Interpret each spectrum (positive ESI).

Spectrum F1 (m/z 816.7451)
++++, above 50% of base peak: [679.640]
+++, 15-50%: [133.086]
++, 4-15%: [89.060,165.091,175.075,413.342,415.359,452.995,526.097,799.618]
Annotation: By mass alone: 89.060 C4H9O2+. The spectrum may be mixed. RT = 714 s Energy setting: 35.

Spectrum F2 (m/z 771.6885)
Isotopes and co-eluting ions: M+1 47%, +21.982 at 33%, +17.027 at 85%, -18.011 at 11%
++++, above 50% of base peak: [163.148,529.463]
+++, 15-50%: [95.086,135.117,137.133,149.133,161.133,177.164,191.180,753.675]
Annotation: Best ion formula, uncertain: C50H91O5+. RT = 694 s Energy setting: 35.
Peak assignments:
m/z 95.086 C7H11+
m/z 135.117 C10H15+
m/z 137.133 C10H17+
m/z 149.133 C11H17+
m/z 161.133 C12H17+
m/z 163.148 C12H19+
m/z 177.164 C13H21+
m/z 191.180 C14H23+
m/z 529.463 C35H61O3+
m/z 753.675 C50H89O4+ (H2O lost)

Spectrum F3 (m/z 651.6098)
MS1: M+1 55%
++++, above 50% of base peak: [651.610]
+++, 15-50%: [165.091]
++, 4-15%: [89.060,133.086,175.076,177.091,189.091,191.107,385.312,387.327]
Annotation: By mass alone: 89.060 C4H9O2+. Possible markers: 89.060 (polyethylene glycol unit). RT = 689 s Energy setting: 35.

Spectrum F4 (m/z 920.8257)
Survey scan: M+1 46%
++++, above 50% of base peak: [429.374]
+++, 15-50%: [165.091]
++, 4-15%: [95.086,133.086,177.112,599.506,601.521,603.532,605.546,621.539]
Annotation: Likely formula C57H106O7 ([M+NH4]+, ion C57H110NO7+). Class: Glycerolipids. A better scan would help confirm this. RT = 691 s Energy setting: 35.
Peak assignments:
m/z 95.086 C7H11+
m/z 165.091 C10H13O2+
m/z 429.374 C29H49O2+

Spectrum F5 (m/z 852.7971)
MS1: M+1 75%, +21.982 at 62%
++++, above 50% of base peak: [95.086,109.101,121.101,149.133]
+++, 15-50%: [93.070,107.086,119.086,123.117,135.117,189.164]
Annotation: By mass alone: 149.133 C11H17+, 135.117 C10H15+, 123.117 C9H15+, 121.101 C9H13+, 119.086 C9H11+, 109.101 C8H13+, 107.086 C8H11+, 95.086 C7H11+, 93.070 C7H9+. RT = 715 s Energy setting: 35.

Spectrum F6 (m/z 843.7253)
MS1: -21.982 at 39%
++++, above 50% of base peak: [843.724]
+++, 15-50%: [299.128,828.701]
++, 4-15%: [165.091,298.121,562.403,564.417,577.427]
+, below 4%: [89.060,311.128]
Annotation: Best ion formula, uncertain: C53H96NO6+. The selected precursor is its M+1 isotope peak. RT = 695 s Energy setting: 35.

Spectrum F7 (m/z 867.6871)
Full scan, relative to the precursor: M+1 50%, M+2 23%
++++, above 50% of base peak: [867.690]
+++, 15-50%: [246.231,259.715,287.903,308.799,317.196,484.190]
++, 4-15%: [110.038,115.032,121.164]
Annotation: Ion formula C53H96KO6+; adduct and structure open. This ion alone may not settle the call. Much of the strong signal is not assigned to this ion. RT = 720 s Energy setting: 35.

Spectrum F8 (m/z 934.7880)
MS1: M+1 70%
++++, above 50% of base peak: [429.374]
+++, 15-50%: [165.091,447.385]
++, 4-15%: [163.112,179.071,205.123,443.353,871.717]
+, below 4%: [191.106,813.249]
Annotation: [M+NH4]+ of C60H100O6; a weak lead is Cc1c(C)c2c(c(C)c1O)CC(CC(=O)OC1Cc3c(C)c(O)c(C)c(C)c3OC1(C)CCCC(C)CCCC(C)CCCC(C)C)C(C)(CCCC(C)CCCC(C)CCCC(C)C)O2 or something close to it. Class: Prenol lipids. RT = 693 s Energy setting: 35.
Peak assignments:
m/z 163.112 C11H15O+
m/z 165.091 C10H13O2+
m/z 179.071 C10H11O3+
m/z 205.123 C13H17O2+
m/z 429.374 C29H49O2+
m/z 443.353 C29H47O3+
m/z 447.385 C29H51O3+
m/z 871.717 C58H95O5+ (C2H9NO lost)
Possible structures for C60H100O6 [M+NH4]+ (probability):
Cc1c(C)c2c(c(C)c1O)CC(CC(=O)OC1Cc3c(C)c(O)c(C)c(C)c3OC1(C)CCCC(C)CCCC(C)CCCC(C)C)C(C)(CCCC(C)CCCC(C)CCCC(C)C)O2, p=0.31
not listed, p=0.69

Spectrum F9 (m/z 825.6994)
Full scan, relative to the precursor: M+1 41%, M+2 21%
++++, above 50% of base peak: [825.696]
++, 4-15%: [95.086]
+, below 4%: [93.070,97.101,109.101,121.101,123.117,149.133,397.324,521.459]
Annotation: Best ion formula, uncertain: C51H94NaO6+. RT = 717 s Energy setting: 35.
Peak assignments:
m/z 93.070 C7H9+
m/z 95.086 C7H11+
m/z 97.101 C7H13+
m/z 109.101 C8H13+
m/z 121.101 C9H13+
m/z 123.117 C9H15+
m/z 149.133 C11H17+
m/z 825.696 C51H94NaO6+ precursor

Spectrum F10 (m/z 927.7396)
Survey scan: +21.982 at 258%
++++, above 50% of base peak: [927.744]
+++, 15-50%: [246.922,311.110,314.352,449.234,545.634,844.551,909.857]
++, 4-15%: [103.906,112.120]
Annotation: Ion formula C59H100NaO6+; adduct and structure open. A better scan would help confirm this. RT = 714 s Energy setting: 35.

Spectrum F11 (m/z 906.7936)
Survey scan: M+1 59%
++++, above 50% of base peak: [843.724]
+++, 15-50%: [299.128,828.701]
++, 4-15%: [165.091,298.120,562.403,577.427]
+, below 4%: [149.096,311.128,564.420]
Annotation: Best ion formula, uncertain: C59H104NO5+. This ion alone may not settle the call. RT = 696 s Energy setting: 35.
Peak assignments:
m/z 165.091 C10H13O2+
m/z 299.128 C18H19O4+
m/z 828.701 C56H92O4+•
m/z 843.724 C57H95O4+ (C2H9NO lost)

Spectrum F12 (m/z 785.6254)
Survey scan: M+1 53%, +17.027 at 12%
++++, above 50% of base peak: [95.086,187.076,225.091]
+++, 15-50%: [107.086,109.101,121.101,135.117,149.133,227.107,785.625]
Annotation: Likely formula C56H80O2 ([M+H]+, ion C56H81O2+). Class: Prenol lipids. RT = 716 s Energy setting: 35.
Peak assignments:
m/z 95.086 C7H11+
m/z 107.086 C8H11+
m/z 109.101 C8H13+
m/z 121.101 C9H13+
m/z 135.117 C10H15+
m/z 149.133 C11H17+
m/z 187.076 C12H11O2+
m/z 225.091 C15H13O2+
m/z 227.107 C15H15O2+
m/z 785.625 C56H81O2+ precursor
Possible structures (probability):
menaquinone-9, CC(C)=CCCC(C)=CCCC(C)=CCCC(C)=CCCC(C)=CCCC(C)=CCCC(C)=CCCC(C)=CCCC(C)=CCC1=C(C)C(=O)c2ccccc2C1=O as [M+H]+, p=0.50
omega-hydroxy-beta-dihydromenaquinone-9, CC(=CCCC(C)=CCCC(C)=CCCC(C)=CCCC(C)=CCCC(C)=CCCC(C)=CCCC(C)CCCC(C)=CCC1=C(C)C(=O)c2ccccc2C1=O)CO as [M+H-H2O]+, p=0.03
not listed, p=0.47

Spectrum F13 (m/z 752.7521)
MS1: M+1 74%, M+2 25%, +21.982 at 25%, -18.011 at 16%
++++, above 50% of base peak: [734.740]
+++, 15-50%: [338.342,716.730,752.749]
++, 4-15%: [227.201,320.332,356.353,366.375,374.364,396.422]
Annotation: Tentatively the lipid Cer 48:0;O3 (C48H97NO4, [M+H]+). RT = 699 s Energy setting: 35.
Peak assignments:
m/z 227.201 C14H27O2+
m/z 320.332 C22H42N+
m/z 338.342 C22H44NO+
m/z 356.353 C22H46NO2+
m/z 374.364 C22H48NO3+
m/z 396.422 C26H54NO+
m/z 716.730 C48H94NO2+ (2 H2O lost)
m/z 734.740 C48H96NO3+ (H2O lost)
m/z 752.749 C48H98NO4+ precursor

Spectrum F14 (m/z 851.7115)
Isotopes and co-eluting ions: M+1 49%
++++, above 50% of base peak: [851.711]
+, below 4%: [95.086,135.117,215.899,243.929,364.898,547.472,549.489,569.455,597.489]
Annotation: Likely formula C53H96O6 ([M+Na]+, ion C53H96NaO6+). RT = 719 s Energy setting: 35.
Peak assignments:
m/z 95.086 C7H11+
m/z 135.117 C10H15+
m/z 549.489 C35H65O4+
m/z 597.489 C39H65O4+
m/z 851.711 C53H96NaO6+ precursor

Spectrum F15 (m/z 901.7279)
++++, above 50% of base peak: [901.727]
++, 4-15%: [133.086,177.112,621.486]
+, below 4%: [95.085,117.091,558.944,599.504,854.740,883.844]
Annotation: Best ion formula, uncertain: C57H98NaO6+. The spectrum may be mixed. RT = 698 s Energy setting: 35.
Peak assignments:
m/z 95.085 C7H11+
m/z 117.091 C6H13O2+
m/z 599.504 C39H67O4+
m/z 901.727 C57H98NaO6+ precursor

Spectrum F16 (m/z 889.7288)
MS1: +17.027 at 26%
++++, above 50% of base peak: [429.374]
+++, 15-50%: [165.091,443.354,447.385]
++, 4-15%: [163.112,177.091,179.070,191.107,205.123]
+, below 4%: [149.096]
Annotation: Best ion formula, uncertain: C58H97O6+. RT = 692 s Energy setting: 35.
Peak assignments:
m/z 163.112 C11H15O+
m/z 165.091 C10H13O2+
m/z 177.091 C11H13O2+
m/z 179.070 C10H11O3+
m/z 191.107 C12H15O2+
m/z 205.123 C13H17O2+
m/z 429.374 C29H49O2+
m/z 443.354 C29H47O3+
m/z 447.385 C29H51O3+

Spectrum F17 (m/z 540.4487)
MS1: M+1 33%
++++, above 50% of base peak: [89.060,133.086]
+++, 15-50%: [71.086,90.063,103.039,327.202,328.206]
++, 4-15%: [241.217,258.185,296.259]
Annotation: By mass alone: 103.039 C4H7O3+, 89.060 C4H9O2+, 71.086 C5H11+. Possible markers: 89.060 (polyethylene glycol unit). RT = 718 s Energy setting: 35.

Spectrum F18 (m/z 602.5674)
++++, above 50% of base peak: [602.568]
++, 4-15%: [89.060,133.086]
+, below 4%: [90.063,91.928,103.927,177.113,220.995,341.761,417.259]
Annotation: By mass alone: 89.060 C4H9O2+. Possible markers: 89.060 (polyethylene glycol unit). The spectrum may be mixed. RT = 717 s Energy setting: 35.

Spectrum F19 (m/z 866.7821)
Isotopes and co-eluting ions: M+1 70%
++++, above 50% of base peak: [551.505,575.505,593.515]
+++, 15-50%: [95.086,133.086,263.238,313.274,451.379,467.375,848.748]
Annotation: Best ion formula, uncertain: C53H104NO7+. RT = 689 s Energy setting: 35.
Peak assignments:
m/z 95.086 C7H11+
m/z 313.274 C19H37O3+
m/z 451.379 C28H51O4+
m/z 467.375 C28H51O5+
m/z 551.505 C35H67O4+
m/z 593.515 C37H69O5+
m/z 848.748 C53H100O7+•

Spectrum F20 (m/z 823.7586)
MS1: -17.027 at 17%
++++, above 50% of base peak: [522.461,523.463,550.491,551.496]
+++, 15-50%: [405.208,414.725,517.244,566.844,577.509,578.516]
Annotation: Best ion formula, uncertain: C51H100NO6+. The selected precursor is its M+1 isotope peak. RT = 715 s Energy setting: 35.

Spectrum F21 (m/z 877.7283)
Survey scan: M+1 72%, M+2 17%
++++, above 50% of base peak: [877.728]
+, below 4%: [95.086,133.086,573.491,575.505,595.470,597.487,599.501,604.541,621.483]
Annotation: Likely formula C55H98O6 ([M+Na]+, ion C55H98NaO6+). Class: Glycerolipids. A better scan would help confirm this. RT = 725 s Energy setting: 35.
Peak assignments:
m/z 95.086 C7H11+
m/z 575.505 C37H67O4+
m/z 595.470 C37H64NaO4+
m/z 599.501 C37H68NaO4+
m/z 877.728 C55H98NaO6+ precursor

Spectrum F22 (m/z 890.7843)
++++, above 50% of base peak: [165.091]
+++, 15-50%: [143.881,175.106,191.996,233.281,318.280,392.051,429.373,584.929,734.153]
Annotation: Ion formula C55H104NO7+; adduct and structure open. A better scan would help confirm this. RT = 700 s Energy setting: 35.

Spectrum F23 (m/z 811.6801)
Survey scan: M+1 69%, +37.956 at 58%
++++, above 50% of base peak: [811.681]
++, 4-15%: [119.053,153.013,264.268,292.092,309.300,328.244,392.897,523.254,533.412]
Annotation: Best ion formula, uncertain: C50H92NaO6+. A better scan would help confirm this. RT = 703 s Energy setting: 35.

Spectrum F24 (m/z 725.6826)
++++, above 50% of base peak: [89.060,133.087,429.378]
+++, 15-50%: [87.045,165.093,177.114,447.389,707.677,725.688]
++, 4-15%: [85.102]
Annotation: Unknown. The spectrum may be mixed. RT = 725 s Energy setting: 35.

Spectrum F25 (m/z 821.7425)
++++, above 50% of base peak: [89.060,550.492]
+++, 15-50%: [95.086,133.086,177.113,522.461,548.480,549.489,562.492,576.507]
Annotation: Best ion formula, uncertain: C51H98NO6+. The selected precursor is its M+1 isotope peak. The spectrum may be mixed. RT = 710 s Energy setting: 35.

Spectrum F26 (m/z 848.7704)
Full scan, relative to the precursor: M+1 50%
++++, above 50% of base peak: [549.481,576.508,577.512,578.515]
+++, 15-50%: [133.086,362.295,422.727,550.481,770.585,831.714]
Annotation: Ion formula C53H102NO6+; adduct and structure open. Much of the strong signal is not assigned to this ion. RT = 716 s Energy setting: 35.

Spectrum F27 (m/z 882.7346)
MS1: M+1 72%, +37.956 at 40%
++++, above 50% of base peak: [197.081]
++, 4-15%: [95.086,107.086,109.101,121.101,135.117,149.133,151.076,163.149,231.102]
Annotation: Likely formula C59H92O4 ([M+NH4]+, ion C59H96NO4+). Class: Prenol lipids. RT = 708 s Energy setting: 35.
Peak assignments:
m/z 95.086 C7H11+
m/z 107.086 C8H11+
m/z 109.101 C8H13+
m/z 121.101 C9H13+
m/z 135.117 C10H15+
m/z 149.133 C11H17+
m/z 151.076 C9H11O2+
m/z 163.149 C12H19+
m/z 197.081 C10H13O4+
m/z 231.102 C14H15O3+
Possible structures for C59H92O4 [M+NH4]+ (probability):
Ubiquinol, COc1c(O)c(C)c(CC=C(C)CCC=C(C)CCC=C(C)CCC=C(C)CCC=C(C)CCC=C(C)CCC=C(C)CCC=C(C)CCC=C(C)CCC=C(C)C)c(O)c1OC, p=0.46
not listed, p=0.54

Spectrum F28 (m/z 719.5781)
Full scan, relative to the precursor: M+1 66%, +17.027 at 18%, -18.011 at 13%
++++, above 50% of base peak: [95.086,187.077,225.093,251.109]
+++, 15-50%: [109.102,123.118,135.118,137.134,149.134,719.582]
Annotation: Unassigned. RT = 692 s Energy setting: 35.

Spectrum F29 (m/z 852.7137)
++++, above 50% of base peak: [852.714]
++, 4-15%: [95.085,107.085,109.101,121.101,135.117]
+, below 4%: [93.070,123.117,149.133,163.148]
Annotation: Best ion formula, uncertain: C53H96NaO6+. The spectrum may be mixed. RT = 719 s Energy setting: 35.

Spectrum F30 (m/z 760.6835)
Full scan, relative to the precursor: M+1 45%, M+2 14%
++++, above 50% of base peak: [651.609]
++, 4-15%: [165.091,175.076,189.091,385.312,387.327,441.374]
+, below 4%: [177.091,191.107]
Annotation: Likely formula C48H86O5 ([M+NH4]+, ion C48H90NO5+). Class: Prenol lipids. RT = 690 s Energy setting: 35.
Peak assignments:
m/z 165.091 C10H13O2+
m/z 175.076 C11H11O2+
m/z 189.091 C12H13O2+
m/z 385.312 C26H41O2+
m/z 387.327 C26H43O2+
m/z 651.609 C45H79O2+ (C3H11NO3 lost)

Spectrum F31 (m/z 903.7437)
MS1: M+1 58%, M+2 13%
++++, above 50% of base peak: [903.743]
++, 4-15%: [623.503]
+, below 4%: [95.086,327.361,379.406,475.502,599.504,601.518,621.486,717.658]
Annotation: Best ion formula, uncertain: C57H100NaO6+. A better scan would help confirm this. RT = 721 s Energy setting: 35.
Peak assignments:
m/z 95.086 C7H11+
m/z 599.504 C39H67O4+
m/z 621.486 C39H66NaO4+
m/z 903.743 C57H100NaO6+ precursor

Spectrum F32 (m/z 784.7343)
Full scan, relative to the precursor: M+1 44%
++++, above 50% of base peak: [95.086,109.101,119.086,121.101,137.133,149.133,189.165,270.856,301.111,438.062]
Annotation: By mass alone: 149.133 C11H17+, 137.133 C10H17+, 121.101 C9H13+, 119.086 C9H11+, 109.101 C8H13+, 95.086 C7H11+. RT = 703 s Energy setting: 35.

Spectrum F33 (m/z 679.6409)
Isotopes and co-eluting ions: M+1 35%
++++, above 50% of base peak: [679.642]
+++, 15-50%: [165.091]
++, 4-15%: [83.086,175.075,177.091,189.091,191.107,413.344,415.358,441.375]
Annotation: By mass alone: 165.091 C10H13O2+, 83.086 C6H11+. RT = 719 s Energy setting: 35.

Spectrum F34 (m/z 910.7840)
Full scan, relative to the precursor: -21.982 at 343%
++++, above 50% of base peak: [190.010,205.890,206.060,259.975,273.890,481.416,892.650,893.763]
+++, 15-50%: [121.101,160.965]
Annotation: Best ion formula, uncertain: C58H104NO6+. A better scan would help confirm this. RT = 726 s Energy setting: 35.

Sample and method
Sample origin: Homo sapiens
Acquired on: Obitrap ID-X Tribrid
Time: 219 days post-mortem
Material: tibial bone
Method: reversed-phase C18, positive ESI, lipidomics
Decomposition stage: Skeletonised
Clinical group: deceased body donor
Data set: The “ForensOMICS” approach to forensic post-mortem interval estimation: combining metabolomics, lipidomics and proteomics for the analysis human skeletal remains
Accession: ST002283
